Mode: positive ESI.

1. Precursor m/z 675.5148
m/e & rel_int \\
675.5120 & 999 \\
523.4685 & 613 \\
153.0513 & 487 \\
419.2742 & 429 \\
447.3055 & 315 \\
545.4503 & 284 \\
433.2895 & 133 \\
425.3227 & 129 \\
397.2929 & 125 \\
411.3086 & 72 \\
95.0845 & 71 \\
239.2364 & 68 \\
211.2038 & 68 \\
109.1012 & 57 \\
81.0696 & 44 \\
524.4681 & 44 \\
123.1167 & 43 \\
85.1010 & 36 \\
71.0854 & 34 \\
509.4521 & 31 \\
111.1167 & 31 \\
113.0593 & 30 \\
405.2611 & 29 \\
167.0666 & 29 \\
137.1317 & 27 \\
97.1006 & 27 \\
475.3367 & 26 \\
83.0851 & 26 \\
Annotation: C39H72NaO7+; most likely C39H72O7 as [M+Na]+. No structure assigned. Likely class: Glycerolipids. Estimated probability 0.97. Observed at 825 s.
Peak formulas, by exact mass: 675.5120 = C39H72NaO7+ precursor; 545.4503 = C33H62NaO4+; 475.3367 = C27H48NaO5+; 447.3055 = C25H44NaO5+; 433.2895 = C24H42NaO5+; 419.2742 = C23H40NaO5+; 411.3086 = C24H43O5+; 397.2929 = C23H41O5+; 239.2364 = C16H31O+; 211.2038 = C14H27O+; 167.0666 = C7H12NaO3+; 153.0513 = C6H10NaO3+; 137.1317 = C10H17+; 123.1167 = C9H15+; 113.0593 = C6H9O2+; 111.1167 = C8H15+; 109.1012 = C8H13+; 97.1006 = C7H13+; 95.0845 = C7H11+; 85.1010 = C6H13+; 83.0851 = C6H11+; 81.0696 = C6H9+; 71.0854 = C5H11+

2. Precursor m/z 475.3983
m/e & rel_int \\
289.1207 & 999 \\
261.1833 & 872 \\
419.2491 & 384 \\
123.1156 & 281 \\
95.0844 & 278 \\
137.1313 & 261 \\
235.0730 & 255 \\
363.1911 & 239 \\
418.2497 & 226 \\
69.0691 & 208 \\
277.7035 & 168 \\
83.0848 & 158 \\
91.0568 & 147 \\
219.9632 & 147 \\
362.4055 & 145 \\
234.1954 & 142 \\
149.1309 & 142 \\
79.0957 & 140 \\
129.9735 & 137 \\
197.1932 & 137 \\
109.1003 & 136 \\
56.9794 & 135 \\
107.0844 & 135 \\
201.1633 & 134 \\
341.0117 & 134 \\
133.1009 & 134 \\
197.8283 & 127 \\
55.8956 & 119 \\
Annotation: Fragments with one fitting formula: 137.1313 C10H17+, 133.1009 C10H13+, 123.1156 C9H15+, 109.1003 C8H13+, 107.0844 C8H11+, 95.0844 C7H11+, 83.0848 C6H11+, 69.0691 C5H9+. Formula: undetermined. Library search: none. Observed at 663 s.

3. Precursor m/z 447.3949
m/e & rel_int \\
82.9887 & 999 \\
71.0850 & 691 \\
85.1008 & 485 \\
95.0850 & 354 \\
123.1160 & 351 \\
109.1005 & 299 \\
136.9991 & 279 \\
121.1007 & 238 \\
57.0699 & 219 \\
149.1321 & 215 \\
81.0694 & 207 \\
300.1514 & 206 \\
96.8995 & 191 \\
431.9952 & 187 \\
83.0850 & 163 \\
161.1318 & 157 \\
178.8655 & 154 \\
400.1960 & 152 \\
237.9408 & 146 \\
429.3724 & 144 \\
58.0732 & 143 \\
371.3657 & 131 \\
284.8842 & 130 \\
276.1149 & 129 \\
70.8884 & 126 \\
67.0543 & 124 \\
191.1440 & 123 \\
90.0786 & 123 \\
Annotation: Fragments with one fitting formula: 161.1318 C12H17+, 149.1321 C11H17+, 123.1160 C9H15+, 121.1007 C9H13+, 109.1005 C8H13+, 95.0850 C7H11+, 85.1008 C6H13+, 83.0850 C6H11+, 81.0694 C6H9+, 71.0850 C5H11+, 67.0543 C5H7+, 57.0699 C4H9+. Formula: undetermined. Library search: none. Observed at 668 s.

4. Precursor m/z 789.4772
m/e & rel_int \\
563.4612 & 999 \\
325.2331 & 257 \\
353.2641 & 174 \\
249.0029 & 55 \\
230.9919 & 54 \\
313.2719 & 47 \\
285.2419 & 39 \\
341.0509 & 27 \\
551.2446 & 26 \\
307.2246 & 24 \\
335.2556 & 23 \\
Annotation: A weak lead: SQDG 30:0, C39H74O12S, [M+Na]+. Estimated probability 0.54. Observed at 814 s.
Peak formulas, by exact mass: 563.4612 = C33H64NaO5+; 353.2641 = C19H38NaO4+; 325.2331 = C17H34NaO4+; 313.2719 = C19H37O3+; 249.0029 = C6H10NaO7S+

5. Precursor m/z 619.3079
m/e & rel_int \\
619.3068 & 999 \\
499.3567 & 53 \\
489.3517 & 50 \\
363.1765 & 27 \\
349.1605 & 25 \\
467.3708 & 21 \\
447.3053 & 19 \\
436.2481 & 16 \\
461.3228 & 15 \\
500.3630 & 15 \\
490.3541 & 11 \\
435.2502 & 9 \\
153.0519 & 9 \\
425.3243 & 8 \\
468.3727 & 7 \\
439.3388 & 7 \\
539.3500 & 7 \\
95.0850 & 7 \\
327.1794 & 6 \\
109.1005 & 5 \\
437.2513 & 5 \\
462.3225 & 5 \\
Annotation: Neutral losses: SO3 to 539.3500. Fragments with one fitting formula: 109.1005 C8H13+, 95.0850 C7H11+. Formula: undetermined. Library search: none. Observed at 681 s.

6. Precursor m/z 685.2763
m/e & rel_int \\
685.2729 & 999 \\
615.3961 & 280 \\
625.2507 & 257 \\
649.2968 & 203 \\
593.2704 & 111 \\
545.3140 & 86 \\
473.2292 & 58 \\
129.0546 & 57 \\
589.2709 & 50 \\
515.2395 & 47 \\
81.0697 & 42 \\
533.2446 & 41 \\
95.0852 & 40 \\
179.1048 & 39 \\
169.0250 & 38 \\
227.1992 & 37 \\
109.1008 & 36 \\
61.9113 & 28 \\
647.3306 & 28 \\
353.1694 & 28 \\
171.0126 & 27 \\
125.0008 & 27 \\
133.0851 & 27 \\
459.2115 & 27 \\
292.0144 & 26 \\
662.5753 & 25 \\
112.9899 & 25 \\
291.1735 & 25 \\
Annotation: Neutral losses: HCl to 649.2968. Fragments with one fitting formula: 133.0851 C6H13O3+, 109.1008 C8H13+, 95.0852 C7H11+, 81.0697 C6H9+. Formula: undetermined. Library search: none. Observed at 654 s.

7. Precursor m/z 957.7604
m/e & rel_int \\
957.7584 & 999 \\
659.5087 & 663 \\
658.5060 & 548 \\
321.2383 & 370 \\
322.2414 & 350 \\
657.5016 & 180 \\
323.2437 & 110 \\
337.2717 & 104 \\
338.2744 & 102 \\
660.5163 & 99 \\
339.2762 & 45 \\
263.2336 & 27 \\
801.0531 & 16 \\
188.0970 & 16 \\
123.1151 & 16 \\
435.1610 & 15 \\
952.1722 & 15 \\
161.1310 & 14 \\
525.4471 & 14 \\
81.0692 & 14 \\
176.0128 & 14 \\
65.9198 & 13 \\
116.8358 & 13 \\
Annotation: Best ion formula, uncertain: C57H104NaO9+. What was isolated is the M+2 isotope of that ion. Observed at 773 s.

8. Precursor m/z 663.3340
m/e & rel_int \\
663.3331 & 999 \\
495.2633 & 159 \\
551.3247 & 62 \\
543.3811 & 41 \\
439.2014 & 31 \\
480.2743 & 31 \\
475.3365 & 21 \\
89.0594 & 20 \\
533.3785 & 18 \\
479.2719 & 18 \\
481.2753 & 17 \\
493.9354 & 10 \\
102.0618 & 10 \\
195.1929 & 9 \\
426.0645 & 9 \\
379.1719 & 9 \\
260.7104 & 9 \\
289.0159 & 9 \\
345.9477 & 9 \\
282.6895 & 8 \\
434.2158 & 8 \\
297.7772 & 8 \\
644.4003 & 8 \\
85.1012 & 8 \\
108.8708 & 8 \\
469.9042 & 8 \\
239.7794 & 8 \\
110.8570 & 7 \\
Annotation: Best ion formula, uncertain: C31H47N6O10+. This spectrum alone may not be enough to confirm it. Estimated probability 0.66. Observed at 683 s.
Ranked candidates for C31H46N6O10 [M+H]+: CC(NC(=O)C1CCCN1C(=O)C(NC(=O)C(Cc1ccccc1)NC(=O)C(N)CCC(=O)O)C(C)O)C(=O)NC(C(=O)O)C(C)C (in silico), p=0.12; not listed, p=0.88
Peak formulas, by exact mass: 663.3331 = C31H47N6O10+ precursor; 495.2633 = C20H39N4O10+; 480.2743 = C30H34N5O+; 479.2719 = C25H39N2O7+; 475.3365 = C25H43N6O3+; 439.2014 = C16H31N4O10+; 434.2158 = C23H32NO7+; 379.1719 = C20H27O7+; 89.0594 = C4H9O2+; 85.1012 = C6H13+

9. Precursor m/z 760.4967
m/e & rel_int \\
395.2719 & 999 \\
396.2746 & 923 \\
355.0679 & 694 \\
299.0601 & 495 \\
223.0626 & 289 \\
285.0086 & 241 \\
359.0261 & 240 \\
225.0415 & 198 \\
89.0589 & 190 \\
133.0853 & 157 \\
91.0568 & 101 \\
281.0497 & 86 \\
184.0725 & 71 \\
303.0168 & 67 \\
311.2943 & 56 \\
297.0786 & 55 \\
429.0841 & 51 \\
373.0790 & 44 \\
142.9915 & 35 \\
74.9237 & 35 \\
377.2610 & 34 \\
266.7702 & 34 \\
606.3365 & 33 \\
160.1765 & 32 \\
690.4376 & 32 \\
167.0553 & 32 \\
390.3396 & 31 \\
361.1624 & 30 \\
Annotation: Fragments with one fitting formula: 133.0853 C6H13O3+, 89.0589 C4H9O2+. Commonly read as 133.0853 (polyethylene glycol unit), 89.0589 (polyethylene glycol unit), though other structures fit. Formula: undetermined. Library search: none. Observed at 656 s.

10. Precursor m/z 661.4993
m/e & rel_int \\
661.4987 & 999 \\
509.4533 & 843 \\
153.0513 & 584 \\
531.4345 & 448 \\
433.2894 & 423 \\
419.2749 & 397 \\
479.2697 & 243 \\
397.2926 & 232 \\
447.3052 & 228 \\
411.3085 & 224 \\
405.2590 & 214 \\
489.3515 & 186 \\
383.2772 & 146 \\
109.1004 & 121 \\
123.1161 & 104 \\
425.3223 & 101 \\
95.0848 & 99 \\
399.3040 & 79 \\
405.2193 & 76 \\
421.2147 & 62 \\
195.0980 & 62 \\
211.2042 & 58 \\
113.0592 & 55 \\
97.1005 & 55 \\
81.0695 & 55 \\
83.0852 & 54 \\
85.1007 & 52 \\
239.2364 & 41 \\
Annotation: Fragments with one fitting formula: 123.1161 C9H15+, 113.0592 C6H9O2+, 109.1004 C8H13+, 97.1005 C7H13+, 95.0848 C7H11+, 85.1007 C6H13+, 83.0852 C6H11+, 81.0695 C6H9+. Ranked ion formulas (unconfirmed): C38H70NaO7+ (86% of fragment height). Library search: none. Observed at 773 s.

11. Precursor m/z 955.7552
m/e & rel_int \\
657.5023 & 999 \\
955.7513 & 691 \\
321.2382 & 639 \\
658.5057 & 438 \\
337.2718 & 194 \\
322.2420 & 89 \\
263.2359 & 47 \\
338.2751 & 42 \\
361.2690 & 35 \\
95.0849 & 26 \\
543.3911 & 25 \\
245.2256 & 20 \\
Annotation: Best ion formula, uncertain: C57H104NaO9+. Observed at 769 s.
Peak formulas, by exact mass: 955.7513 = C57H104NaO9+ precursor; 657.5023 = C39H70NaO6+; 337.2718 = C21H37O3+; 321.2382 = C18H34NaO3+; 263.2359 = C18H31O+

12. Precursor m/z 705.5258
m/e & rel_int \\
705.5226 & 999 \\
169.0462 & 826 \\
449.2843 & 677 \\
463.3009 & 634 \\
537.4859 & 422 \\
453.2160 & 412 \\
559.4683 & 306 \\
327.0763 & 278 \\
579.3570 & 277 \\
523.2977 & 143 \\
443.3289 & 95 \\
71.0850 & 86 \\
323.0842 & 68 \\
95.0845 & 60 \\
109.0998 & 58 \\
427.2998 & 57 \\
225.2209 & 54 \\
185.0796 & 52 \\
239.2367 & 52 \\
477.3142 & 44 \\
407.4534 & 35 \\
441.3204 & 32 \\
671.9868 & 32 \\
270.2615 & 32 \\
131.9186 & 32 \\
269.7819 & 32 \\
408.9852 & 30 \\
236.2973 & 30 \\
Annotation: Neutral losses: C6H10O4 to 559.4683. Fragments with one fitting formula: 95.0845 C7H11+, 71.0850 C5H11+. Ranked ion formulas (unconfirmed): C40H74NaO8+ (68% of fragment height). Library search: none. Observed at 819 s.

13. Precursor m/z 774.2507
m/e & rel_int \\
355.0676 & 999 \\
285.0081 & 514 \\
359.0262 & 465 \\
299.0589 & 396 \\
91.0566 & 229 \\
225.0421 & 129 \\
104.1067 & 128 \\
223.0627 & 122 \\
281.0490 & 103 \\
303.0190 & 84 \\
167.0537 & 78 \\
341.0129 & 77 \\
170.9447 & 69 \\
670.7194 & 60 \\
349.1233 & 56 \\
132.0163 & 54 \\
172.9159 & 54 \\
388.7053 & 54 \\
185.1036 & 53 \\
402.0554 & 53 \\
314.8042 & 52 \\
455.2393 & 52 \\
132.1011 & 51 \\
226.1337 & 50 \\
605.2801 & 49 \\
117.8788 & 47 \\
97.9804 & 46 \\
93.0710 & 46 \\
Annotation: Fragments with one fitting formula: 132.1011 C6H14NO2+, 104.1067 C5H14NO+. Formula: undetermined. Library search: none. Observed at 741 s.

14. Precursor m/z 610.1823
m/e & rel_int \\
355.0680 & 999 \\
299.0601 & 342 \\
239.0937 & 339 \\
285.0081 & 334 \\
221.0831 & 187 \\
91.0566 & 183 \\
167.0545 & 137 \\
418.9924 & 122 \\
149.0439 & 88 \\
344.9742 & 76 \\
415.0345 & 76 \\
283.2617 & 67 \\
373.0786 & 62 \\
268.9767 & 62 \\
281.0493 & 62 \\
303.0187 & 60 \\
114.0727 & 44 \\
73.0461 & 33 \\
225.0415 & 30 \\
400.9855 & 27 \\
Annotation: Reads as siloxane background ion. Estimated probability 0.95. Observed at 706 s.

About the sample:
Source given for the study: environmental samples
Mass spectrometer: LTQ Orbitrap Elite
Study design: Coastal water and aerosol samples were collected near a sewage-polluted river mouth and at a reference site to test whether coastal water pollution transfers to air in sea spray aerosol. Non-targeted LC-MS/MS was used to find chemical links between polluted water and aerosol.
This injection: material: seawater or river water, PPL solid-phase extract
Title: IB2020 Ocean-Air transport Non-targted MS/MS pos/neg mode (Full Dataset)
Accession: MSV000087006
